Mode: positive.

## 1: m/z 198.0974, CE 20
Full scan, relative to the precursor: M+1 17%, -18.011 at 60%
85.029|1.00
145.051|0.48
Tentative composition C6H16NO6+. Another ion of the same compound would help confirm this. Elutes at 10.6 min.
Annotated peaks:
- 145.051: C6H9O4+
- 85.029: C4H5O2+

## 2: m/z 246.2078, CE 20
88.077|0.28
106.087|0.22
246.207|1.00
C13H28NO3+; most likely C13H27NO3 as [M+H]+. No structure assigned. Class: Fatty Acyls. This scan alone may not settle the call. Elutes at 11.4 min.
Annotated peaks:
- 246.207: C13H28NO3+ (precursor)
- 106.087: C4H12NO2+
- 88.077: C4H10NO+

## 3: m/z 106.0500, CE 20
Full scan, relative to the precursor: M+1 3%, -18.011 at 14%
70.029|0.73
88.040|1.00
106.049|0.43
Likely SERINE, NC(CO)C(=O)O (C3H7NO3, [M+H]+). Class: Carboxylic acids and derivatives. Elutes at 10.6 min.
Structure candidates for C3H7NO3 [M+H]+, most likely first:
- SERINE, NC(CO)C(=O)O 0.75
- something else 0.25
Annotated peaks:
- 106.049: C3H8NO3+ (precursor)
- 88.040: C3H6NO2+
- 70.029: C3H4NO+

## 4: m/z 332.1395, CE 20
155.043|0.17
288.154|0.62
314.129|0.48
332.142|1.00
C17H19FN3O3+; most likely C17H18FN3O3 as [M+H]+. No structure assigned. Class: Quinolines and derivatives. Elutes at 10.6 min.
Annotated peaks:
- 332.142: C17H19FN3O3+ (precursor)
- 314.129: C17H17FN3O2+
- 288.154: C16H19FN3O+

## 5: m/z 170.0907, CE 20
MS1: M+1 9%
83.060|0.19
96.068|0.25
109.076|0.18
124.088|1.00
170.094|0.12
Likely 1-Methyl-L-histidine, Cn1cnc(CC(N)C(=O)O)c1 (C7H11N3O2, [M+H]+). Class: Carboxylic acids and derivatives. Elutes at 11.2 min.
Structure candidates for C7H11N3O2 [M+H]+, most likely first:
- 1-Methyl-L-histidine, Cn1cnc(CC(N)C(=O)O)c1 0.73
- 3-methylhistidine, Cn1cncc1CC(N)C(=O)O 0.04
- 2-amino-3-(2-methyl-1H-imidazol-5-yl)propanoic acid, Cc1ncc(CC(N)C(=O)O)[nH]1 0.03
- something else 0.20
Annotated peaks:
- 170.094: C7H12N3O2+ (precursor)
- 124.088: C6H10N3+
- 109.076: C6H9N2+
- 83.060: C4H7N2+

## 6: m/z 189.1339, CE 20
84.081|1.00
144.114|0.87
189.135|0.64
Composition C7H17N4O2+; not identified further. Class: Carboxylic acids and derivatives. Elutes at 16.4 min.
Annotated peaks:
- 189.135: C7H17N4O2+ (precursor)
- 144.114: C6H14N3O+
- 84.081: C5H10N+

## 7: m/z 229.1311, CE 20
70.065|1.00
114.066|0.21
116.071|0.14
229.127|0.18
Likely CC1NC(=NCCCC(N)C(=O)O)N=C1O (C9H16N4O3, [M+H]+). Class: Carboxylic acids and derivatives. Elutes at 10.1 min.
Structure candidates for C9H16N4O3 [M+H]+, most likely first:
- CC1NC(=NCCCC(N)C(=O)O)N=C1O 0.87
- something else 0.13
Annotated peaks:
- 116.071: C5H10NO2+
- 114.066: C4H8N3O+
- 70.065: C4H8N+

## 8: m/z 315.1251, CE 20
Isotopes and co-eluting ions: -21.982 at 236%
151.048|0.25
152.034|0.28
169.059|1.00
Composition C10H20N4NaO6+; not identified further. Class: Carboxylic acids and derivatives. Elutes at 10.2 min.

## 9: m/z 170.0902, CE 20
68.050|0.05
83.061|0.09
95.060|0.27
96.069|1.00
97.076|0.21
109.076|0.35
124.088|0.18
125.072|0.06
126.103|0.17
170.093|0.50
C7H12N3O2+; most likely C7H11N3O2 as [M+H]+. No structure assigned. Elutes at 13.1 min.
Structure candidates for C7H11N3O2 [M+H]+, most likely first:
- 1-Methyl-L-histidine, Cn1cnc(CC(N)C(=O)O)c1 0.30
- 3-methylhistidine, Cn1cncc1CC(N)C(=O)O 0.12
- something else 0.58
Annotated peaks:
- 170.093: C7H12N3O2+ (precursor)
- 126.103: C6H12N3+
- 125.072: C6H9N2O+
- 124.088: C6H10N3+
- 109.076: C6H9N2+
- 97.076: C5H9N2+
- 95.060: C5H7N2+
- 83.061: C4H7N2+
- 68.050: C4H6N+

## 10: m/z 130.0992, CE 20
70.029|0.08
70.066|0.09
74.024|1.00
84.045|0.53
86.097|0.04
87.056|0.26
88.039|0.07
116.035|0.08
Fragments with one fitting formula: 87.056 C3H7N2O+, 70.066 C4H8N+, 70.029 C3H4NO+. No formula scored well. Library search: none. The spectrum may be mixed. Elutes at 10.5 min.

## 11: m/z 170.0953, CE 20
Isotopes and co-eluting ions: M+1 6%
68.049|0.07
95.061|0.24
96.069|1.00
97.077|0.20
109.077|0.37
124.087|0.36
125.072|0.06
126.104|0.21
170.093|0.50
C7H12N3O2+; most likely C7H11N3O2 as [M+H]+. No structure assigned. Class: Carboxylic acids and derivatives. Elutes at 12.7 min.
Structure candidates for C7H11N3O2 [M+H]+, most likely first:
- 1-Methyl-L-histidine, Cn1cnc(CC(N)C(=O)O)c1 0.30
- 3-methylhistidine, Cn1cncc1CC(N)C(=O)O 0.12
- something else 0.58
Annotated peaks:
- 170.093: C7H12N3O2+ (precursor)
- 126.104: C6H12N3+
- 125.072: C6H9N2O+
- 124.087: C6H10N3+
- 109.077: C6H9N2+
- 97.077: C5H9N2+
- 95.061: C5H7N2+
- 68.049: C4H6N+

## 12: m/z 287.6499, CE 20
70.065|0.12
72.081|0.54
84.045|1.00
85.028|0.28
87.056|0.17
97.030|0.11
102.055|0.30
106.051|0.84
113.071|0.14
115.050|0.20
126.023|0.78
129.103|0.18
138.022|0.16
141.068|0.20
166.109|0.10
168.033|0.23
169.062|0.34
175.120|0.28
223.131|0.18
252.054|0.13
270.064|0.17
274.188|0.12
Fragments with one fitting formula: 87.056 C3H7N2O+, 72.081 C4H10N+, 70.065 C4H8N+. No formula scored well. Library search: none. The spectrum may be mixed. Elutes at 10.7 min.

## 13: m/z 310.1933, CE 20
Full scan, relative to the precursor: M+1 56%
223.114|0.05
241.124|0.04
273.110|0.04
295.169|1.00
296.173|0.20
No formula scored well. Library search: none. Elutes at 12.8 min.

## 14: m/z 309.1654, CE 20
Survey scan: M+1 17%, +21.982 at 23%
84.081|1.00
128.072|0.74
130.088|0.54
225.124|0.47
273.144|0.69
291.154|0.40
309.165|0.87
Composition C12H25N2O7+; not identified further. This scan alone may not settle the call. Elutes at 15.8 min.
Structure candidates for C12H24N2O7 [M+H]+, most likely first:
- fructosyl-lysine, NC(CCCCNCC(=O)C(O)C(O)C(O)CO)C(=O)O 0.27
- something else 0.73
Annotated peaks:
- 309.165: C12H25N2O7+ (precursor)
- 291.154: C12H23N2O6+
- 273.144: C12H21N2O5+
- 225.124: C11H17N2O3+
- 130.088: C6H12NO2+
- 128.072: C6H10NO2+
- 84.081: C5H10N+

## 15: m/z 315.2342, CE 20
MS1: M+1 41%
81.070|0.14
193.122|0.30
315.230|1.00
C21H31O2+; most likely C21H30O2 as [M+H]+. No structure assigned. Class: Prenol lipids. This scan alone may not settle the call. Elutes at 12.7 min.
Structure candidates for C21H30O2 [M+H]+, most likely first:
- delta9-Tetrahydrocannabinol, CCCCCc1cc(O)c2c(c1)OC(C)(C)C1CCC(C)=CC21 0.30
- Cannabidiol, C=C(C)C1CCC(C)=CC1c1c(O)cc(CCCCC)cc1O 0.20
- Abnormal cannabidiol, C=C(C)C1CCC(C)=CC1c1c(O)cc(O)cc1CCCCC 0.06
- CCCCCc1cc(O)c2c(c1)OC1(C)CC=C(C(C)C)C2C1 0.04
- CCCCCc1cc(O)cc2c1C1C=C(C)CCC1C(C)(C)O2 0.03
- something else 0.37
Annotated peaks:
- 315.230: C21H31O2+ (precursor)
- 193.122: C12H17O2+
- 81.070: C6H9+

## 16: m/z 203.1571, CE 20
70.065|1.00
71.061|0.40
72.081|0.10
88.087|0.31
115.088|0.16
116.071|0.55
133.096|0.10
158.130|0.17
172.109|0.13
Fragments with one fitting formula: 72.081 C4H10N+, 71.061 C3H7N2+, 70.065 C4H8N+. No formula scored well. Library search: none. Elutes at 14.5 min.

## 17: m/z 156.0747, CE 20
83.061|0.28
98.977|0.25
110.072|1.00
[M+H]+ of C6H9N3O2; best candidate, uncertain: histidine, NC(Cc1c[nH]cn1)C(=O)O. Class: Carboxylic acids and derivatives. Elutes at 16.0 min.
Structure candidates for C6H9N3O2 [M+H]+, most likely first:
- histidine, NC(Cc1c[nH]cn1)C(=O)O 0.69
- something else 0.31
Annotated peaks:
- 110.072: C5H8N3+
- 83.061: C4H7N2+

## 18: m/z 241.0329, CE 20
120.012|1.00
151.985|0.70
Likely Cystine, NC(CSSCC(N)C(=O)O)C(=O)O (C6H12N2O4S2, [M+H]+). Class: Carboxylic acids and derivatives. This scan alone may not settle the call. Elutes at 11.9 min.
Structure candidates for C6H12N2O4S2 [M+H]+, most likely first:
- Cystine, NC(CSSCC(N)C(=O)O)C(=O)O 0.85
- something else 0.15
Annotated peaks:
- 151.985: C3H6NO2S2+
- 120.012: C3H6NO2S+

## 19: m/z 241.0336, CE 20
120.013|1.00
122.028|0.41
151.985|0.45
[M+H]+ of C6H12N2O4S2; probably Cystine, NC(CSSCC(N)C(=O)O)C(=O)O or a near isomer. Class: Carboxylic acids and derivatives. Elutes at 12.4 min.
Structure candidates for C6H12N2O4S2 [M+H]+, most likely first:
- Cystine, NC(CSSCC(N)C(=O)O)C(=O)O 0.41
- something else 0.59
Annotated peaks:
- 151.985: C3H6NO2S2+
- 122.028: C3H8NO2S+
- 120.013: C3H6NO2S+

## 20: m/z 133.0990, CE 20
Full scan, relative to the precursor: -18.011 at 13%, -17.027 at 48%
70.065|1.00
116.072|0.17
[M+H]+ of C5H12N2O2; best candidate, uncertain: Ornithine, NCCCC(N)C(=O)O. Class: Carboxylic acids and derivatives. Elutes at 16.3 min.
Structure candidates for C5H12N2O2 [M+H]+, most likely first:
- Ornithine, NCCCC(N)C(=O)O 0.67
- something else 0.33
Annotated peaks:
- 116.072: C5H10NO2+
- 70.065: C4H8N+

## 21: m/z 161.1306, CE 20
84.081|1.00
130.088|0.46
Composition C7H17N2O2+; not identified further. Class: Carboxylic acids and derivatives. This scan alone may not settle the call. Elutes at 15.2 min.
Annotated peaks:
- 130.088: C6H12NO2+
- 84.081: C5H10N+

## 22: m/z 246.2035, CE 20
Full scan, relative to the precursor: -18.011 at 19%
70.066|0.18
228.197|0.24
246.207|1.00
C13H28NO3+; most likely C13H27NO3 as [M+H]+. No structure assigned. Elutes at 11.6 min.
Annotated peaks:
- 246.207: C13H28NO3+ (precursor)
- 228.197: C13H26NO2+
- 70.066: C4H8N+

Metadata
Species: Homo sapiens
MS platform: Bruker Impact II QqTOF
Sample: method: HILIC; SeQuant ZIC-pHILIC Column; Bruker Impact II QqTOF; clinical group: compensated NAFLD-related cirrhosis; material: serum; chromatography: HILIC; SeQuant ZIC-pHILIC Column
Data set: Cirrhosis-related metabolomics study
